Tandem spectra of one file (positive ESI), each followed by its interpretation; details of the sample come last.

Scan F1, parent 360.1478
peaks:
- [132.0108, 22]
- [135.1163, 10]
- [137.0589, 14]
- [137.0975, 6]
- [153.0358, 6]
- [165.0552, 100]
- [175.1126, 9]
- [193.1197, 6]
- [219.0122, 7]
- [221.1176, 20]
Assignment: Small ions: 135.1163 C10H15+. Formula: undetermined. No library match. RT 1.3 min.

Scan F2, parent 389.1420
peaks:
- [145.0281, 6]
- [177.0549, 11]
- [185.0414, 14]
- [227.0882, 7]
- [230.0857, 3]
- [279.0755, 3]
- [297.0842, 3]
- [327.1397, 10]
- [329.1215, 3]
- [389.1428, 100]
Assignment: Ion C15H26NaO10+, likely [M+Na]+ of C15H26O10; structure open. (p = 0.82). RT 1.2 min.
Annotated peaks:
- 389.1428 precursor
- 329.1215 C13H22NaO8+ (loss of C2H4O2)
- 227.0882 C9H16NaO5+
- 185.0414 C6H10NaO5+
- 177.0549 C10H9O3+
- 145.0281 C9H5O2+

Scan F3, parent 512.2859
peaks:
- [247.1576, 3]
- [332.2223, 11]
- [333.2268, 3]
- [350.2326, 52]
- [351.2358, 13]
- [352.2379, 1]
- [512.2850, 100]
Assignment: Ion C26H42NO9+, likely [M+H]+ of C26H41NO9; structure open. (p = 0.80). RT 1.5 min.
Annotated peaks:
- 512.2850 precursor
- 350.2326 C20H32NO4+
- 332.2223 C20H30NO3+

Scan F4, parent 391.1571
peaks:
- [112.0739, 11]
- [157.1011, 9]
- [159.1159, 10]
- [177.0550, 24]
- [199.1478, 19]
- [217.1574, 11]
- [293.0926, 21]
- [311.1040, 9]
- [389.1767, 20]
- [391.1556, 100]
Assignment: The ion is C15H28NaO10+. Another ion of the same compound would help confirm this. RT 2.0 min.

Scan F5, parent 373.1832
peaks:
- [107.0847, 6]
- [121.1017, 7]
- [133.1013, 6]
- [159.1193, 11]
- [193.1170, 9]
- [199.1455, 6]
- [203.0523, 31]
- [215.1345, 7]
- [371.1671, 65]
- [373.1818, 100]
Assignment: The ion is C16H30NaO8+. This scan alone may not settle the call. RT 2.8 min.

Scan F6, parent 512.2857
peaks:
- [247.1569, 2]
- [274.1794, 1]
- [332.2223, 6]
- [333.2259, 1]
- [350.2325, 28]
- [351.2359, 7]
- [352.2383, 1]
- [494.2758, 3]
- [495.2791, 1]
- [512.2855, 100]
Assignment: Ion C26H42NO9+, likely [M+H]+ of C26H41NO9; structure open. (p = 0.80). RT 2.9 min.
Annotated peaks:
- 512.2855 precursor
- 494.2758 C26H40NO8+ (loss of H2O)
- 350.2325 C20H32NO4+
- 332.2223 C20H30NO3+

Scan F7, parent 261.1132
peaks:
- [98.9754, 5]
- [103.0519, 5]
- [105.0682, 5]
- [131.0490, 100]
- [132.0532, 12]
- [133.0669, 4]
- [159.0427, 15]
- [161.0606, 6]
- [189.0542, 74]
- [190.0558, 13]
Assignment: Formula: undetermined. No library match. RT 1.4 min.

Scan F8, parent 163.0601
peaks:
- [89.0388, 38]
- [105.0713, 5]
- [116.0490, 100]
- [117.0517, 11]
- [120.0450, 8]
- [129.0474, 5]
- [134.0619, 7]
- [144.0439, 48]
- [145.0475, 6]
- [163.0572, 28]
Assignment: Tentative composition C6H11O5+. This spectrum alone may not be enough to confirm it. RT 1.2 min.

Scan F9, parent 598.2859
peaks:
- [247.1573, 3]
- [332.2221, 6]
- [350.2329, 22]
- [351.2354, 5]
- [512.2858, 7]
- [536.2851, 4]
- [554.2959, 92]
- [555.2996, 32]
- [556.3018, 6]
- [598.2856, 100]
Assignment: Tentative composition C29H44NO12+. (p = 0.59). RT 3.1 min.
Annotated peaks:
- 598.2856 precursor
- 554.2959 C28H44NO10+ (loss of CO2)
- 536.2851 C28H42NO9+ (loss of CH2O3)
- 512.2858 C26H42NO9+ (loss of C3H2O3)
- 350.2329 C20H32NO4+
- 332.2221 C20H30NO3+

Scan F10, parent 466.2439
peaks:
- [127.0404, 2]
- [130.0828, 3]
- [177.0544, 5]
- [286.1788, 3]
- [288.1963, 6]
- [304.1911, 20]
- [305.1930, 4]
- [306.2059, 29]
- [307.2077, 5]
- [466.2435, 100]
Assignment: Tentative composition C24H36NO8+. (p = 0.62). RT 3.0 min.
Annotated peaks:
- 466.2435 precursor
- 306.2059 C18H28NO3+
- 304.1911 C18H26NO3+
- 288.1963 C18H26NO2+
- 177.0544 C10H9O3+
Structure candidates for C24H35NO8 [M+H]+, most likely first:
- CC(C)C(=O)NC1CC(c2ccc(OC3OC(CO)C(O)C(O)C3O)cc2)OC2CCCC12 (0.12)
- not listed (0.88)

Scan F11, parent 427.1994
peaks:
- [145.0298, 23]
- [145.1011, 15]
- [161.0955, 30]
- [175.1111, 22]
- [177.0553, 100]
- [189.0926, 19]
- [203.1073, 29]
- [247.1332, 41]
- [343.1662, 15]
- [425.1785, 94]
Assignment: Small ions: 161.0955 C11H13O+, 145.1011 C11H13+. Formula: undetermined. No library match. RT 1.4 min.

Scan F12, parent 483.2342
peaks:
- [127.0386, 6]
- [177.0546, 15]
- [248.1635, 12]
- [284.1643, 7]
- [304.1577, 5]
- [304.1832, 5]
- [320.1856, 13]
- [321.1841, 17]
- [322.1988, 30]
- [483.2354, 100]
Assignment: Small ions: 127.0386 C6H7O3+. Formula: undetermined. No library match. RT 1.9 min.

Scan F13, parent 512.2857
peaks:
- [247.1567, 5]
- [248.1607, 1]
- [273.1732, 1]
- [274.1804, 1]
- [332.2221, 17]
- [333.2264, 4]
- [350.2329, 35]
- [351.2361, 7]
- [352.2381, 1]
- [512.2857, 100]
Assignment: Ion C26H42NO9+, likely [M+H]+ of C26H41NO9; structure open. (p = 0.80). RT 2.5 min.
Annotated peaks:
- 512.2857 precursor
- 350.2329 C20H32NO4+
- 332.2221 C20H30NO3+
- 247.1567 C15H21NO2+•

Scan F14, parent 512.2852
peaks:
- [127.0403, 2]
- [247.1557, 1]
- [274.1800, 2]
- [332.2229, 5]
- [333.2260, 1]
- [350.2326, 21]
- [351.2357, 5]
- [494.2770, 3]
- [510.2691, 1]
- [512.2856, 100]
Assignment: Ion C26H42NO9+, likely [M+H]+ of C26H41NO9; structure open. (p = 0.79). RT 2.4 min.
Annotated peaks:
- 512.2856 precursor
- 350.2326 C20H32NO4+
- 332.2229 C20H30NO3+
- 274.1800 C17H24NO2+

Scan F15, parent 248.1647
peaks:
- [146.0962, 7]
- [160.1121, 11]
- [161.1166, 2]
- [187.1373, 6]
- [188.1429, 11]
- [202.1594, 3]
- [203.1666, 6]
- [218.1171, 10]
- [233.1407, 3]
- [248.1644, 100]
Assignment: Ion C15H22NO2+, likely [M+H]+ of C15H21NO2; structure open. (p = 0.89). RT 2.9 min.
Annotated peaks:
- 248.1644 precursor
- 233.1407 C14H19NO2+•
- 218.1171 C13H16NO2+ (loss of C2H6)
- 203.1666 C14H21N+•
- 202.1594 C14H20N+ (loss of CH2O2)
- 188.1429 C13H18N+ (loss of C2H4O2)
- 160.1121 C11H14N+ (loss of C4H8O2)
- 146.0962 C10H12N+

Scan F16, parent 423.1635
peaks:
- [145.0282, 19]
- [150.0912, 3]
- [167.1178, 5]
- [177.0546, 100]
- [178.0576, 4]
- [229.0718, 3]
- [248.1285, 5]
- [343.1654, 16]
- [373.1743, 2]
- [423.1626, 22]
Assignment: Tentative composition C19H28NaO9+. Another ion of the same compound would help confirm this. (p = 0.77). RT 2.2 min.
Annotated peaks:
- 423.1626 precursor
- 177.0546 C10H9O3+
- 145.0282 C9H5O2+

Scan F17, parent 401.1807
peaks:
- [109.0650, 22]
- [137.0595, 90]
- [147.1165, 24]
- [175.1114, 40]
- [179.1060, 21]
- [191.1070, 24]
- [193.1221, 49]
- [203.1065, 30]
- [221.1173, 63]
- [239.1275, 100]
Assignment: Ion C19H29O9+, likely [M+H]+ of C19H28O9; structure open. (p = 0.78). RT 2.1 min.
Annotated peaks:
- 239.1275 C13H19O4+
- 221.1173 C13H17O3+
- 203.1065 C13H15O2+
- 193.1221 C12H17O2+
- 191.1070 C12H15O2+
- 179.1060 C11H15O2+
- 175.1114 C12H15O+
- 147.1165 C11H15+
- 137.0595 C8H9O2+
- 109.0650 C7H9O+

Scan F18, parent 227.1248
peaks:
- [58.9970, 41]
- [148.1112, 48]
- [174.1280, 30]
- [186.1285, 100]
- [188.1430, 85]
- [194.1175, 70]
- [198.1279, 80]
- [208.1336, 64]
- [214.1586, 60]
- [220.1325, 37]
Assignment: Formula: undetermined. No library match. RT 1.4 min.

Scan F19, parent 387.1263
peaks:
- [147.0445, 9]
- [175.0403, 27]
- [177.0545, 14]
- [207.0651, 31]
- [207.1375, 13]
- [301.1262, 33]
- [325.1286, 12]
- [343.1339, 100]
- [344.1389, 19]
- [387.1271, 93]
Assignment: Mass differences fit C3H2O3 to 301.1262. Formula: undetermined. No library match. RT 2.4 min.

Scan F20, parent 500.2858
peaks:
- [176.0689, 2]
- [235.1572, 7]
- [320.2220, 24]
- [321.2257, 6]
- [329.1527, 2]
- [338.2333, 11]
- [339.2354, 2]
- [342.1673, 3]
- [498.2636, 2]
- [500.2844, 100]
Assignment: Tentative composition C25H42NO9+. (p = 0.59). RT 2.8 min.
Annotated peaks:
- 500.2844 precursor
- 342.1673 C17H26O7+•
- 338.2333 C19H32NO4+
- 320.2220 C19H30NO3+
- 235.1572 C14H21NO2+•

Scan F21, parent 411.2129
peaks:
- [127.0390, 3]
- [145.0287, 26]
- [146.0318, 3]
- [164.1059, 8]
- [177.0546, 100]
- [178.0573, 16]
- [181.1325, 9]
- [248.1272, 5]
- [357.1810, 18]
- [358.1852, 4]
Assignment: Tentative composition C20H31N2O7+. (p = 0.67). RT 3.0 min.
Annotated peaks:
- 357.1810 C20H25N2O4+ (loss of 3 H2O)
- 248.1272 C14H18NO3+
- 181.1325 C10H17N2O+
- 177.0546 C10H9O3+
- 145.0287 C9H5O2+

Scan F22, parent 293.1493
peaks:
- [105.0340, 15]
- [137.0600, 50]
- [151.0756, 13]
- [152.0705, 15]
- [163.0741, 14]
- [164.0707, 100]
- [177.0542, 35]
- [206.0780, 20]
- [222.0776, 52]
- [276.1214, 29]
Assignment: Tentative composition C15H21N2O4+. (p = 0.78). RT 1.3 min.
Annotated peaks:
- 177.0542 C10H9O3+
- 164.0707 C9H10NO2+
- 152.0705 C8H10NO2+
- 151.0756 C9H11O2+
- 137.0600 C8H9O2+
- 105.0340 C7H5O+

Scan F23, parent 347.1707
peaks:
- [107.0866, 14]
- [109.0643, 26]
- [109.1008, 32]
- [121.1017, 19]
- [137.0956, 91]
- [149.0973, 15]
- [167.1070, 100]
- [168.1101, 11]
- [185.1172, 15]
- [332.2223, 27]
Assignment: Ion C16H27O8+, likely [M+H]+ of C16H26O8; structure open. (p = 0.88). RT 1.6 min.
Annotated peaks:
- 185.1172 C10H17O3+
- 167.1070 C10H15O2+
- 137.0956 C9H13O+
- 121.1017 C9H13+
- 109.1008 C8H13+
- 109.0643 C7H9O+

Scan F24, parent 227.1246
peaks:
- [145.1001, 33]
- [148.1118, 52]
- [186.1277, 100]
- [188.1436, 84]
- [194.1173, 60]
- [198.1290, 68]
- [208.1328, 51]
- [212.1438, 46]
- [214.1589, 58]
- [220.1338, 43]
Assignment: Small ions: 148.1118 C10H14N+. Formula: undetermined. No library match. RT 1.4 min.

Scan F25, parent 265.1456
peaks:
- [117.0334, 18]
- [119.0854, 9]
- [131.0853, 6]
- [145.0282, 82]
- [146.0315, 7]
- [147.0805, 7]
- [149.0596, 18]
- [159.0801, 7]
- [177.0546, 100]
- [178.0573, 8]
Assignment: Ion C15H21O4+, likely [M+H]+ of C15H20O4; structure open. (p = 0.75). RT 1.6 min.
Annotated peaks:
- 177.0546 C10H9O3+ (loss of C5H12O)
- 159.0801 C11H11O+
- 149.0596 C9H9O2+
- 147.0805 C10H11O+
- 145.0282 C9H5O2+
- 131.0853 C10H11+
- 119.0854 C9H11+
- 117.0334 C8H5O+

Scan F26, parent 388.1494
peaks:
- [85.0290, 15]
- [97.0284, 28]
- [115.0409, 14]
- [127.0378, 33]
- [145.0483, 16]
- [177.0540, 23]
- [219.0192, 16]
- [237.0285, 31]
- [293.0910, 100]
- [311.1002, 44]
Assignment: Small ions: 97.0284 C5H5O2+. Formula: undetermined. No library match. RT 2.0 min.

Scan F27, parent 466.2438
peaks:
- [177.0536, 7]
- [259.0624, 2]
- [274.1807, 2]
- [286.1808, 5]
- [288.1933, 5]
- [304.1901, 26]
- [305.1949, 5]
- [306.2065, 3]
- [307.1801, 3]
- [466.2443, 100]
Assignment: Mass differences fit C6H10O5 to 304.1901, C6H12O6 to 286.1808. Formula: undetermined. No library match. RT 1.9 min.

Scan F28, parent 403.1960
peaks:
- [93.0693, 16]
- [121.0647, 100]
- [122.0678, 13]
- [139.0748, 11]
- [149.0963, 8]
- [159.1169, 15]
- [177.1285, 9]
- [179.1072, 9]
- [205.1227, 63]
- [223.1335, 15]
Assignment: Ion C19H31O9+, likely [M+H]+ of C19H30O9; structure open. (p = 0.81). RT 1.6 min.
Annotated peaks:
- 223.1335 C13H19O3+
- 205.1227 C13H17O2+
- 179.1072 C11H15O2+
- 159.1169 C12H15+
- 149.0963 C10H13O+
- 139.0748 C8H11O2+
- 121.0647 C8H9O+
- 93.0693 C7H9+

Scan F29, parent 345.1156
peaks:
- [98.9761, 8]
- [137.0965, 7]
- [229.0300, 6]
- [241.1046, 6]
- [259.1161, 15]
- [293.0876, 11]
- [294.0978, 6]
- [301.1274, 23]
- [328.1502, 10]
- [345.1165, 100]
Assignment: Mass differences fit C3H2O3 to 259.1161. Small ions: 137.0965 C9H13O+. Formula: undetermined. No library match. RT 3.0 min.

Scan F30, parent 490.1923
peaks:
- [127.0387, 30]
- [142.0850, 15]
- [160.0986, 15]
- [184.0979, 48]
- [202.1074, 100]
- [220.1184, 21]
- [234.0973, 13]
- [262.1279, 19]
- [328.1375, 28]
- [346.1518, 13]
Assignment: Ion C21H32NO12+, likely [M+H]+ of C21H31NO12; structure open. (p = 0.76). RT 2.2 min.
Annotated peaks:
- 262.1279 C11H20NO6+
- 234.0973 C9H16NO6+
- 220.1184 C9H18NO5+
- 202.1074 C9H16NO4+
- 127.0387 C6H7O3+
Structure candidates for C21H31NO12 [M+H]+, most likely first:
- Cc1occc(=O)c1OC1OC(COC(=O)CCNC(=O)C(O)C(C)(C)CO)C(O)C(O)C1O (in silico) (0.10)
- not listed (0.90)

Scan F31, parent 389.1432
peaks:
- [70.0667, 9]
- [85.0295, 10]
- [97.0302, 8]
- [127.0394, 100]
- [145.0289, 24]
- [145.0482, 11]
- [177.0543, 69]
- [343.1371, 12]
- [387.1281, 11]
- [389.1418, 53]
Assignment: Mass differences fit CH2O2 to 343.1371. Small ions: 127.0394 C6H7O3+. Formula: undetermined. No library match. RT 2.1 min.

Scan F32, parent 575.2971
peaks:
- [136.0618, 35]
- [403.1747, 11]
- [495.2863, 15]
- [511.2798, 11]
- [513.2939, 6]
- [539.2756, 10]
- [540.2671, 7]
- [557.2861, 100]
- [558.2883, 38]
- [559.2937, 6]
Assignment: Mass differences fit H2O to 557.2861, 2 H2O to 539.2756, CH2O2 + H2O to 511.2798. Small ions: 136.0618 C5H6N5+. Formula: undetermined. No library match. RT 1.5 min.

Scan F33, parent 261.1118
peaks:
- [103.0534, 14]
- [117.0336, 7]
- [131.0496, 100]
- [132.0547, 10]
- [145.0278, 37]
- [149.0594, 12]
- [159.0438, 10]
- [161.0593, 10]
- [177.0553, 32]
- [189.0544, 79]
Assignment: Tentatively Isomeranzin, COc1ccc2ccc(=O)oc2c1CC(=O)C(C)C or a related isomer (C15H16O4, [M+H]+). Likely class: Coumarins and derivatives. (p = 0.53). RT 2.4 min.
Annotated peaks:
- 189.0544 C11H9O3+ (loss of C4H8O)
- 177.0553 C10H9O3+ (loss of C5H8O)
- 161.0593 C10H9O2+
- 159.0438 C10H7O2+
- 149.0594 C9H9O2+
- 145.0278 C9H5O2+
- 131.0496 C9H7O+
- 117.0336 C8H5O+
- 103.0534 C8H7+
Structure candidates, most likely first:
- Meranzin, COc1ccc2ccc(=O)oc2c1CC(O)C(C)(C)O as [M+H-H2O]+ (0.13)
- Isomeranzin, COc1ccc2ccc(=O)oc2c1CC(=O)C(C)C as [M+H]+ (0.09)
- Meranzin, COc1ccc2ccc(=O)oc2c1CC1OC1(C)C as [M+H]+ (0.08)
- not listed (0.70)

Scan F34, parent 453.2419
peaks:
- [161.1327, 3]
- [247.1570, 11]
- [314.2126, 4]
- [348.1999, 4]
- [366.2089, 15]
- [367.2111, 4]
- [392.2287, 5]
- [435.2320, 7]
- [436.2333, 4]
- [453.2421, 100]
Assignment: Mass differences fit H2O to 435.2320. Small ions: 161.1327 C12H17+. Formula: undetermined. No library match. RT 1.3 min.

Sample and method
Source given for the study: food metagenome
MS platform: maXis
This injection: food category: food_source_plant; material: Orange_peel; method: C18 reverse phase UHPLC, ESI positive, Bruker maXis impact HD; extract: ethanol-water (19:1); setting: solid material, frozen
Project: GFOP - Food - Beverage - Data set 1
Keywords: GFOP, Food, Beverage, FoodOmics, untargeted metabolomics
